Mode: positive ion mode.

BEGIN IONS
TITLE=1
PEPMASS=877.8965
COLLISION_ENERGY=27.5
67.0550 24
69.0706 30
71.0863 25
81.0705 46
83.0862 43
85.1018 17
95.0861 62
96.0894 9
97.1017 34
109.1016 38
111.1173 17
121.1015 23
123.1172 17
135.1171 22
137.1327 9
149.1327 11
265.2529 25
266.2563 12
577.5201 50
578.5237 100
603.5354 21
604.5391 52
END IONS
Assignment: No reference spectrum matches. No confident formula. Small ions: 111.1173 C8H15+, 109.1016 C8H13+, 97.1017 C7H13+, 95.0861 C7H11+, 85.1018 C6H13+, 83.0862 C6H11+, 81.0705 C6H9+, 71.0863 C5H11+, 69.0706 C5H9+, 67.0550 C5H7+. The spectrum may be mixed. Observed at 1286 s.

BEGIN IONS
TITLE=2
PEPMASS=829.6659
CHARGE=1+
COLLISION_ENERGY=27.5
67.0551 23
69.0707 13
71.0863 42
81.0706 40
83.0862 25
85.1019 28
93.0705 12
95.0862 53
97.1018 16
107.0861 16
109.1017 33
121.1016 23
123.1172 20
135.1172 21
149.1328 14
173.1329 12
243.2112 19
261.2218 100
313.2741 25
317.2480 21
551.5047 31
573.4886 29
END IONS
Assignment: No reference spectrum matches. No confident formula. Small ions: 173.1329 C13H17+, 109.1017 C8H13+, 107.0861 C8H11+, 97.1018 C7H13+, 95.0862 C7H11+, 93.0705 C7H9+, 85.1019 C6H13+, 83.0862 C6H11+, 81.0706 C6H9+, 71.0863 C5H11+, 69.0707 C5H9+, 67.0551 C5H7+. Observed at 1211 s.

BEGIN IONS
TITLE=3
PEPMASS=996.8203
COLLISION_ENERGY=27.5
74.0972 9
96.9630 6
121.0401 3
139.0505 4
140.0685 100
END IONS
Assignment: Best ion formula, uncertain: C60H111NNaO8+. Another ion of the same compound would help confirm this. Observed at 1242 s.
Fragment ions: 74.0972 C4H12N+ | 140.0685 C5H11NNaO2+

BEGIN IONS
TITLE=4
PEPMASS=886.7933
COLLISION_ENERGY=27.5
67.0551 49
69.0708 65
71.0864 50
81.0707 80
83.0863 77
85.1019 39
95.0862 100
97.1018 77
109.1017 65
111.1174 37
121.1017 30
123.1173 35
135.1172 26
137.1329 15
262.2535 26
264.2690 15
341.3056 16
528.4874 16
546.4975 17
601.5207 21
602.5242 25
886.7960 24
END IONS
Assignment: Best ion formula, uncertain: C57H105O6+. Observed at 1308 s.

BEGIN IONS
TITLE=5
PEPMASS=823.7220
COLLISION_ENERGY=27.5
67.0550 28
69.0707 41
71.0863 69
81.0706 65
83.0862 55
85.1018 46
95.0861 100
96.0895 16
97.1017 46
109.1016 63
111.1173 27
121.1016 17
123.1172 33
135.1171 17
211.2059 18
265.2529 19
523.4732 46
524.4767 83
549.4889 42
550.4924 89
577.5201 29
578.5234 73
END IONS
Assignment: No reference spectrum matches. No confident formula. Small ions: 111.1173 C8H15+, 109.1016 C8H13+, 97.1017 C7H13+, 95.0861 C7H11+, 85.1018 C6H13+, 83.0862 C6H11+, 81.0706 C6H9+, 71.0863 C5H11+, 69.0707 C5H9+, 67.0550 C5H7+. The spectrum may be mixed. Observed at 1232 s.

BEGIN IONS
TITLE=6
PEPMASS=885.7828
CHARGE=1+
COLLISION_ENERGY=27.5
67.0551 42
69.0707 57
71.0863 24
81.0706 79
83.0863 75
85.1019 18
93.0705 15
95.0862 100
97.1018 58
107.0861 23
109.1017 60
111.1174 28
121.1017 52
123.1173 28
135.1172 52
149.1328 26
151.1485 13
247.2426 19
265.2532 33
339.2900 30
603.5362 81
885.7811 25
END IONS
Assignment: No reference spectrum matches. No confident formula. Small ions: 151.1485 C11H19+, 111.1174 C8H15+, 109.1017 C8H13+, 107.0861 C8H11+, 97.1018 C7H13+, 95.0862 C7H11+, 93.0705 C7H9+, 85.1019 C6H13+, 83.0863 C6H11+, 81.0706 C6H9+, 71.0863 C5H11+, 69.0707 C5H9+, 67.0551 C5H7+. Observed at 1292 s.

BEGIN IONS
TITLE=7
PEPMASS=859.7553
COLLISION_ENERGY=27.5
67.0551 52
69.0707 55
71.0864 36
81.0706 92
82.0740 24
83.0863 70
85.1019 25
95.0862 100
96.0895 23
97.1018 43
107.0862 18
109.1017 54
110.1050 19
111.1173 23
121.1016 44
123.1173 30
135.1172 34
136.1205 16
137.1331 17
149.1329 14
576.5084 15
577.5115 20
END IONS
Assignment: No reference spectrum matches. No confident formula. Small ions: 111.1173 C8H15+, 109.1017 C8H13+, 107.0862 C8H11+, 97.1018 C7H13+, 95.0862 C7H11+, 85.1019 C6H13+, 83.0863 C6H11+, 81.0706 C6H9+, 71.0864 C5H11+, 69.0707 C5H9+, 67.0551 C5H7+. Observed at 1231 s.

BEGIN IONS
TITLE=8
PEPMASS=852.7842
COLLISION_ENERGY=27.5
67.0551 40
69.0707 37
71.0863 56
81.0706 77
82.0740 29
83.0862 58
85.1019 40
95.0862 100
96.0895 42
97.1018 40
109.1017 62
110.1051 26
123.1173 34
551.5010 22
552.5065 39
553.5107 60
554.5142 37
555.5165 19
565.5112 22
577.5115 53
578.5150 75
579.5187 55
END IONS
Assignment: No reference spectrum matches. No confident formula. Small ions: 109.1017 C8H13+, 97.1018 C7H13+, 95.0862 C7H11+, 85.1019 C6H13+, 83.0862 C6H11+, 81.0706 C6H9+, 71.0863 C5H11+, 69.0707 C5H9+, 67.0551 C5H7+. Observed at 1265 s.

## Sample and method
Sample origin: Homo sapiens
Mass spectrometer: Thermo Q Exactive Orbitrap
Preparation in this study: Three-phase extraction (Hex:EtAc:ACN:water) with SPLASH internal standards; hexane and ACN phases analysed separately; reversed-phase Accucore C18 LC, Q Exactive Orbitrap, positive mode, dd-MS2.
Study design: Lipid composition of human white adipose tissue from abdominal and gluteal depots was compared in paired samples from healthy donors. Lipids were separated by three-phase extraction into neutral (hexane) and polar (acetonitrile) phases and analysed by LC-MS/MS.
Sample: extract: hexane phase (neutral lipids); material: adipose tissue; clinical group: healthy; extraction phase: HEX
Title: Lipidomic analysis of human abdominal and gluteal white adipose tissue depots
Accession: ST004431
